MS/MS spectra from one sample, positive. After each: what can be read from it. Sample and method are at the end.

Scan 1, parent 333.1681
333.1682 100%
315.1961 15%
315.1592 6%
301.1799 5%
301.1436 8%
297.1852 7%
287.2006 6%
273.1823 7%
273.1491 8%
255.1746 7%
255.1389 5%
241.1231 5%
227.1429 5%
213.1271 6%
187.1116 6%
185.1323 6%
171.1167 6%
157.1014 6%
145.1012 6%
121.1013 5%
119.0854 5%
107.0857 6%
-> Composition C19H25O5+; not identified further. This scan alone may not settle the call. Confidence 0.94. Retention 9.3 min.
Annotated peaks: 107.0857 C8H11+ | 119.0854 C9H11+ | 121.1013 C9H13+ | 145.1012 C11H13+ | 157.1014 C12H13+ | 171.1167 C13H15+ | 185.1323 C14H17+ | 187.1116 C13H15O+ | 213.1271 C15H17O+ | 227.1429 C16H19O+ | 241.1231 C16H17O2+ (loss of C3H8O3) | 255.1389 C17H19O2+ (loss of C2H6O3) | 255.1746 C18H23O+ (loss of CH2O4) | 273.1491 C17H21O3+ (loss of C2H4O2) | 301.1436 C18H21O4+ (loss of CH4O) | 315.1592 C19H23O4+ (loss of H2O) | 333.1682 precursor

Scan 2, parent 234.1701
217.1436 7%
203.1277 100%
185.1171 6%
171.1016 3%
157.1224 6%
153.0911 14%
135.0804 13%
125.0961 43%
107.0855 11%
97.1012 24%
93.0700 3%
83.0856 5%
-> [M+NH4]+ of C11H20O4; best candidate, uncertain: Dimethyl azelate, COC(=O)CCCCCCCC(=O)OC. Class: Fatty Acyls. Confidence 0.52. Retention 9.3 min.
Annotated peaks: 83.0856 C6H11+ | 97.1012 C7H13+ | 107.0855 C8H11+ | 125.0961 C8H13O+ | 135.0804 C9H11O+ (loss of C2H13NO3) | 153.0911 C9H13O2+ (loss of C2H11NO2) | 157.1224 C9H17O2+ (loss of C2H7NO2) | 185.1171 C10H17O3+ (loss of CH7NO) | 203.1277 C10H19O4+ (loss of CH5N) | 217.1436 C11H21O4+ (loss of NH3)
Structure candidates for C11H20O4 [M+NH4]+, most likely first: Dimethyl azelate, COC(=O)CCCCCCCC(=O)OC 0.52 | 10-Methoxy-10-oxodecanoic acid, COC(=O)CCCCCCCCC(=O)O 0.06 | not listed 0.42

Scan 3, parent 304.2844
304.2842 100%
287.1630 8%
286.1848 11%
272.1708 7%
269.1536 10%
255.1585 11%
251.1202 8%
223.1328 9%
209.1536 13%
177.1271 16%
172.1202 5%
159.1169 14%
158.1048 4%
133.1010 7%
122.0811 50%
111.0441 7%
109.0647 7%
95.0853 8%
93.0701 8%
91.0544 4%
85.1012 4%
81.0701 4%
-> Composition C17H38NO3+; not identified further. This scan alone may not settle the call. Retention 9.3 min.

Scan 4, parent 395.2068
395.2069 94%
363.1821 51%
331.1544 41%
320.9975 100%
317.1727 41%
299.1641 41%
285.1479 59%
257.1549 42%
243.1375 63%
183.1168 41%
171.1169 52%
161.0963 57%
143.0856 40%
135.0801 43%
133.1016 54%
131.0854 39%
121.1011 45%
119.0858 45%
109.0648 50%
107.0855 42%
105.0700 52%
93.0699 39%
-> Ion C21H31O7+, likely [M+H]+ of C21H30O7; structure open. Confidence 0.80. Retention 9.3 min.
Annotated peaks: 93.0699 C7H9+ | 105.0700 C8H9+ | 107.0855 C8H11+ | 109.0648 C7H9O+ | 119.0858 C9H11+ | 121.1011 C9H13+ | 131.0854 C10H11+ | 133.1016 C10H13+ | 135.0801 C9H11O+ | 143.0856 C11H11+ | 161.0963 C11H13O+ | 171.1169 C13H15+ | 183.1168 C14H15+ | 243.1375 C16H19O2+ | 285.1479 C18H21O3+ | 299.1641 C19H23O3+ (loss of C2H8O4) | 331.1544 C19H23O5+ (loss of C2H8O2) | 395.2069 precursor

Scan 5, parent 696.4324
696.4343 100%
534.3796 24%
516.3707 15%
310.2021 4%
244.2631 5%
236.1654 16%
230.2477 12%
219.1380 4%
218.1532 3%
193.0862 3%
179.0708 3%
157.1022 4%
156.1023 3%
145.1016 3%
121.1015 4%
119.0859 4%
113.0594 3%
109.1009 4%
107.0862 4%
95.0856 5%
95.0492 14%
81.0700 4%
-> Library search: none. No confident formula. Mass differences fit C6H10O5 to 534.3796. Fragments with one fitting formula: 156.1023 C8H14NO2+, 145.1016 C11H13+, 121.1015 C9H13+, 119.0859 C9H11+, 113.0594 C6H9O2+, 109.1009 C8H13+, 107.0862 C8H11+, 95.0856 C7H11+, 95.0492 C6H7O+, 81.0700 C6H9+. Retention 9.4 min.

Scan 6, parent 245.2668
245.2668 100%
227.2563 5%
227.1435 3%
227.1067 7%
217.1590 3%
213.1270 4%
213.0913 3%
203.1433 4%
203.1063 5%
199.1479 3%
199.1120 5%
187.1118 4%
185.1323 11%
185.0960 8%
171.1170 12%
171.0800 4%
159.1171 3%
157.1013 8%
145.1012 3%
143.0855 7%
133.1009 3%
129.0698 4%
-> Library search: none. No confident formula. Mass differences fit H2O to 227.2563. Retention 9.4 min.

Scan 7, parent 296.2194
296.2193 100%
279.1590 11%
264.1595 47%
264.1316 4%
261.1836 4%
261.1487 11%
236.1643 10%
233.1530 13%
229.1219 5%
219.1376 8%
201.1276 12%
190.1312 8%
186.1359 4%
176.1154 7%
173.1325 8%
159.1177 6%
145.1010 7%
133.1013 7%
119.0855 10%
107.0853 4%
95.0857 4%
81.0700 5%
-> Ion formula probably C15H31NNaO3+. This ion alone may not settle the call. Retention 9.4 min.

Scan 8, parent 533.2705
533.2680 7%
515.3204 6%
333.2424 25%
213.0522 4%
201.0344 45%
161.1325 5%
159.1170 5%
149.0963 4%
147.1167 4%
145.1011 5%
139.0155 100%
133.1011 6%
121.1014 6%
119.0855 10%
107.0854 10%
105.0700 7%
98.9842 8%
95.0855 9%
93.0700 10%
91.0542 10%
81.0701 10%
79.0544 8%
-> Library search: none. No confident formula. Fragments with one fitting formula: 159.1170 C12H15+, 133.1011 C10H13+, 121.1014 C9H13+, 119.0855 C9H11+, 107.0854 C8H11+, 105.0700 C8H9+, 95.0855 C7H11+, 93.0700 C7H9+, 91.0542 C7H7+, 81.0701 C6H9+, 79.0544 C6H7+. Retention 9.4 min.

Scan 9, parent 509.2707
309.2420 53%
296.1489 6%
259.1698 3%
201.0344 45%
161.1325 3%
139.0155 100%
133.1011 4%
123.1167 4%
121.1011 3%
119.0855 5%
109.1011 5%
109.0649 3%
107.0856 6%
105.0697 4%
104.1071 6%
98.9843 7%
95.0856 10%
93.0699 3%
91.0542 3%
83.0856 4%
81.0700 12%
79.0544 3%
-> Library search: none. No confident formula. Fragments with one fitting formula: 119.0855 C9H11+, 107.0856 C8H11+, 104.1071 C5H14NO+, 95.0856 C7H11+, 81.0700 C6H9+. Retention 9.4 min.

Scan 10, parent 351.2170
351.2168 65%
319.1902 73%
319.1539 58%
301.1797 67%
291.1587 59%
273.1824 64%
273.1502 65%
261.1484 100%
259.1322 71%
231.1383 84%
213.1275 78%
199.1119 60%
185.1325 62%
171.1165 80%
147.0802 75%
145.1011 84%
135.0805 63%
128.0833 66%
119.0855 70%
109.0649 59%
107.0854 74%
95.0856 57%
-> Ion C20H31O5+, likely [M+H]+ of C20H30O5; structure open. Confidence 0.84. Retention 9.5 min.
Annotated peaks: 95.0856 C7H11+ | 107.0854 C8H11+ | 109.0649 C7H9O+ | 119.0855 C9H11+ | 135.0805 C9H11O+ | 145.1011 C11H13+ | 147.0802 C10H11O+ | 171.1165 C13H15+ | 185.1325 C14H17+ | 231.1383 C15H19O2+ | 261.1484 C16H21O3+ (loss of C4H10O2) | 291.1587 C17H23O4+ (loss of C3H8O) | 301.1797 C19H25O3+ (loss of CH6O2) | 319.1902 C19H27O4+ (loss of CH4O) | 351.2168 precursor

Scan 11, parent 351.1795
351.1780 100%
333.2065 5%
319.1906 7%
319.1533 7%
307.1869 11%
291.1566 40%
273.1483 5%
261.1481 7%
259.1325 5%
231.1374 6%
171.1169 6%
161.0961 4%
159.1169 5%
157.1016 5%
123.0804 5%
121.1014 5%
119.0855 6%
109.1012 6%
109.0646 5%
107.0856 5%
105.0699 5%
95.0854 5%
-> Ion C17H28NaO6+, likely [M+Na]+ of C17H28O6; structure open. Confidence 0.86. Retention 9.5 min.
Annotated peaks: 95.0854 C7H11+ | 105.0699 C8H9+ | 107.0856 C8H11+ | 109.0646 C7H9O+ | 109.1012 C8H13+ | 119.0855 C9H11+ | 121.1014 C9H13+ | 123.0804 C8H11O+ | 157.1016 C12H13+ | 159.1169 C12H15+ | 161.0961 C11H13O+ | 171.1169 C13H15+ | 231.1374 C15H19O2+ | 259.1325 C16H19O3+ (loss of CH9NaO3) | 261.1481 C16H21O3+ (loss of CH7NaO3) | 273.1483 C17H21O3+ (loss of H7NaO3) | 291.1566 C15H24NaO4+ (loss of C2H4O2) | 307.1869 C16H28NaO4+ (loss of CO2) | 351.1780 precursor

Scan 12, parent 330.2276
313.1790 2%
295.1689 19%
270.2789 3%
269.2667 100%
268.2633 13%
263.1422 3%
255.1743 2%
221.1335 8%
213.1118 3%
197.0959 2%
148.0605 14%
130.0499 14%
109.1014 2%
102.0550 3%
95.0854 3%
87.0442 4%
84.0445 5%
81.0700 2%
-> Composition C17H32NO5+; not identified further. Some main peaks are unassigned, so the spectrum may be mixed. Retention 9.7 min.

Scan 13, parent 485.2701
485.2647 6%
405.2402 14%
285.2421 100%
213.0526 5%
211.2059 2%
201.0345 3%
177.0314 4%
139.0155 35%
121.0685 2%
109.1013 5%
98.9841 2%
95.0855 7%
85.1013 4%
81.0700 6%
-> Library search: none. No confident formula. Fragments with one fitting formula: 95.0855 C7H11+, 81.0700 C6H9+. Retention 9.7 min.

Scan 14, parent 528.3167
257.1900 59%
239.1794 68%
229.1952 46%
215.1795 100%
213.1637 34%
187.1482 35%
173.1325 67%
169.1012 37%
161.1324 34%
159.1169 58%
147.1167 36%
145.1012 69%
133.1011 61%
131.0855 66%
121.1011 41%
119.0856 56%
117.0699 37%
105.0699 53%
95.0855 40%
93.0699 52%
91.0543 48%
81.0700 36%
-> Ion formula probably C27H46NO9+. Confidence 0.60. Retention 9.7 min.
Annotated peaks: 81.0700 C6H9+ | 91.0543 C7H7+ | 93.0699 C7H9+ | 95.0855 C7H11+ | 105.0699 C8H9+ | 117.0699 C9H9+ | 119.0856 C9H11+ | 121.1011 C9H13+ | 131.0855 C10H11+ | 133.1011 C10H13+ | 145.1012 C11H13+ | 147.1167 C11H15+ | 159.1169 C12H15+ | 161.1324 C12H17+ | 169.1012 C13H13+ | 173.1325 C13H17+ | 187.1482 C14H19+ | 213.1637 C16H21+ | 215.1795 C16H23+ | 229.1952 C17H25+ | 239.1794 C18H23+ | 257.1900 C18H25O+

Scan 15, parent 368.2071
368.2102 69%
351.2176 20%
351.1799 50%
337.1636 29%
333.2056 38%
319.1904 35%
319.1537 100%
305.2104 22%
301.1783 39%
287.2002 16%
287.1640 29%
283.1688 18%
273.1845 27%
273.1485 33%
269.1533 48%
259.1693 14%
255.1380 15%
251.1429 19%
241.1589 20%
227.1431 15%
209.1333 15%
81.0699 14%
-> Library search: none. Tentative formulas, best first: C19H30NO6+, score 0.87. The first would be C19H26O6 as [M+NH4]+. Assuming C19H30NO6+: peaks explained: 351.1799 C19H27O6+, 337.1636 C18H25O6+, 319.1537 C18H23O5+, 287.1640 C18H23O3+, 273.1845 C18H25O2+, 273.1485 C17H21O3+, 269.1533 C18H21O2+, 259.1693 C17H23O2+, 255.1380 C17H19O2+, 251.1429 C18H19O+, 241.1589 C17H21O+, 227.1431 C16H19O+, 209.1333 C16H17+, 81.0699 C6H9+. Mass differences fit NH3 to 351.1799, CH5N to 337.1636. Retention 9.8 min.

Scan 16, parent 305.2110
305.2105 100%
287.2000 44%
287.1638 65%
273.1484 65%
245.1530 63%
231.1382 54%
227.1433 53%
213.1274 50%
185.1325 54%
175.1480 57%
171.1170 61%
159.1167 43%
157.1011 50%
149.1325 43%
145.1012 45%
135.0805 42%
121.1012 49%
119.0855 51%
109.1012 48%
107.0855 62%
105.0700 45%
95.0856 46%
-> Composition C19H29O3+; not identified further. Confidence 1.00. Retention 9.8 min.
Annotated peaks: 95.0856 C7H11+ | 105.0700 C8H9+ | 107.0855 C8H11+ | 109.1012 C8H13+ | 119.0855 C9H11+ | 121.1012 C9H13+ | 135.0805 C9H11O+ | 145.1012 C11H13+ | 149.1325 C11H17+ | 157.1011 C12H13+ | 159.1167 C12H15+ | 171.1170 C13H15+ | 175.1480 C13H19+ | 185.1325 C14H17+ | 227.1433 C16H19O+ (loss of C3H10O2) | 231.1382 C15H19O2+ (loss of C4H10O) | 245.1530 C16H21O2+ (loss of C3H8O) | 287.2000 C19H27O2+ (loss of H2O) | 305.2105 precursor

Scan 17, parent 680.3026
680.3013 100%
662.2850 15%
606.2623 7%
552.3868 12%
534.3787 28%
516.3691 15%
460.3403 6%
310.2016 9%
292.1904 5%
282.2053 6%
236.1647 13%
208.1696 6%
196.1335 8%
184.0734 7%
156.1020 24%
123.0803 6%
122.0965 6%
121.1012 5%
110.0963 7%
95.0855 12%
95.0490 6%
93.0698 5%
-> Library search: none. No confident formula. Fragments with one fitting formula: 156.1020 C8H14NO2+, 123.0803 C8H11O+, 122.0965 C8H12N+, 121.1012 C9H13+, 110.0963 C7H12N+, 95.0855 C7H11+, 95.0490 C6H7O+, 93.0698 C7H9+. Retention 9.8 min.

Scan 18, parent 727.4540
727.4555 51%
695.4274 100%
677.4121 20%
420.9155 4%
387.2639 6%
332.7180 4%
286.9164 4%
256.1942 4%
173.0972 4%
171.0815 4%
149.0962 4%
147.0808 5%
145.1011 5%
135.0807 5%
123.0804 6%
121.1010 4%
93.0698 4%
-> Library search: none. No confident formula. Mass differences fit CH4O to 695.4274. Fragments with one fitting formula: 135.0807 C9H11O+, 123.0804 C8H11O+. Retention 9.8 min.

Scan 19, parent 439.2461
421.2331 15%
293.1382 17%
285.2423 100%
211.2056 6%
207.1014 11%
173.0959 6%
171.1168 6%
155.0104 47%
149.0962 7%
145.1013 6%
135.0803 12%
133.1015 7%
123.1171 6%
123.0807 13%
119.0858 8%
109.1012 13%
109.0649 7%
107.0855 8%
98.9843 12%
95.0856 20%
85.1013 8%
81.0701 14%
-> A weak lead: LPG 14:0, C20H41O9P, [M+H-H2O]+. Confidence 0.70. Retention 9.9 min.
Annotated peaks: 81.0701 C6H9+ | 85.1013 C6H13+ | 95.0856 C7H11+ | 98.9843 H4O4P+ | 107.0855 C8H11+ | 109.0649 C7H9O+ | 109.1012 C8H13+ | 119.0858 C9H11+ | 123.0807 C8H11O+ | 123.1171 C9H15+ | 133.1015 C10H13+ | 135.0803 C9H11O+ | 145.1013 C11H13+ | 149.0962 C10H13O+ | 155.0104 C3H8O5P+ | 171.1168 C13H15+ | 173.0959 C12H13O+ | 207.1014 C12H15O3+ | 211.2056 C14H27O+ | 285.2423 C17H33O3+

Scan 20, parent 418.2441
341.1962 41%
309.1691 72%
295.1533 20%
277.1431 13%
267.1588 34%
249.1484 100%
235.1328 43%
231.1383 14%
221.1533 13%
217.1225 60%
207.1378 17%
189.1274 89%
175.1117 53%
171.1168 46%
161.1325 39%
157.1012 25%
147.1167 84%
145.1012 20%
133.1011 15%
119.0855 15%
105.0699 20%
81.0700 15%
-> Ion C20H36NO8+, likely [M+NH4]+ of C20H32O8; structure open. This scan alone may not settle the call. Confidence 0.86. Retention 9.9 min.
Annotated peaks: 81.0700 C6H9+ | 105.0699 C8H9+ | 119.0855 C9H11+ | 133.1011 C10H13+ | 145.1012 C11H13+ | 147.1167 C11H15+ | 157.1012 C12H13+ | 161.1325 C12H17+ | 171.1168 C13H15+ | 175.1117 C12H15O+ | 189.1274 C13H17O+ | 207.1378 C13H19O2+ | 217.1225 C14H17O2+ | 221.1533 C14H21O2+ | 267.1588 C15H23O4+ | 309.1691 C17H25O5+ | 341.1962 C18H29O6+ (loss of C2H7NO2)
Structure candidates for C20H32O8 [M+NH4]+, most likely first: (AA-BD)2 cylic, O=C1CCCCC(=O)OCCCCOC(=O)CCCCC(=O)OCCCCO1 0.23 | not listed 0.77

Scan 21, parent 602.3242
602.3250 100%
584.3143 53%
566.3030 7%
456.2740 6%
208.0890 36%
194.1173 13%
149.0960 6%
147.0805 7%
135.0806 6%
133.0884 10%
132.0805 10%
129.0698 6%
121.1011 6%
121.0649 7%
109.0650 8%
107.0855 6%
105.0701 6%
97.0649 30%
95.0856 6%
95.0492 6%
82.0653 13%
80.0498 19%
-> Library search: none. Tentative formulas, best first: C33H49NO7P+, score 0.80; C35H44N3O6+, score 0.09. The first would be C33H48NO7P as [M+H]+. Assuming C33H49NO7P+: fragments: 584.3143 C33H47NO6P+, 566.3030 C33H45NO5P+, 194.1173 C11H16NO2+, 149.0960 C10H13O+, 147.0805 C10H11O+, 135.0806 C9H11O+, 132.0805 C9H10N+, 129.0698 C10H9+, 121.1011 C9H13+, 121.0649 C8H9O+, 109.0650 C7H9O+, 107.0855 C8H11+, 105.0701 C8H9+, 97.0649 C6H9O+, 95.0856 C7H11+, 95.0492 C6H7O+, 82.0653 C5H8N+, 80.0498 C5H6N+. Mass differences fit H2O to 584.3143, 2 H2O to 566.3030. Retention 9.9 min.

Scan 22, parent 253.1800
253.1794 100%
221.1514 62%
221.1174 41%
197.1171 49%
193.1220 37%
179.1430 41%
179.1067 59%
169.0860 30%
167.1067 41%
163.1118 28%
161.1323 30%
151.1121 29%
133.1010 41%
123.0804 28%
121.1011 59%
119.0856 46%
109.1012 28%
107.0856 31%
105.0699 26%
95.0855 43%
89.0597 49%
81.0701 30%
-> Ion C15H25O3+, likely [M+H]+ of C15H24O3; structure open. Confidence 0.86. Retention 9.9 min.
Annotated peaks: 81.0701 C6H9+ | 95.0855 C7H11+ | 105.0699 C8H9+ | 107.0856 C8H11+ | 109.1012 C8H13+ | 119.0856 C9H11+ | 121.1011 C9H13+ | 123.0804 C8H11O+ | 133.1010 C10H13+ | 151.1121 C10H15O+ | 161.1323 C12H17+ (loss of C3H8O3) | 163.1118 C11H15O+ (loss of C4H10O2) | 167.1067 C10H15O2+ (loss of C5H10O) | 169.0860 C9H13O3+ (loss of C6H12) | 179.1067 C11H15O2+ (loss of C4H10O) | 179.1430 C12H19O+ (loss of C3H6O2) | 193.1220 C12H17O2+ (loss of C3H8O) | 197.1171 C11H17O3+ (loss of C4H8) | 253.1794 precursor

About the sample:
Source given for the study: environmental samples
Mass spectrometer: Q Exactive
Study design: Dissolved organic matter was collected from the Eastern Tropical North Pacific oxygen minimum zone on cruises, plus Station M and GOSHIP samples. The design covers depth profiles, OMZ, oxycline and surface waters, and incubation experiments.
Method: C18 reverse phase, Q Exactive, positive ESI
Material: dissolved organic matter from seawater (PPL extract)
Extract: solid phase extraction (PPL), methanol
Title: Lab ETNP 2017 and 2018
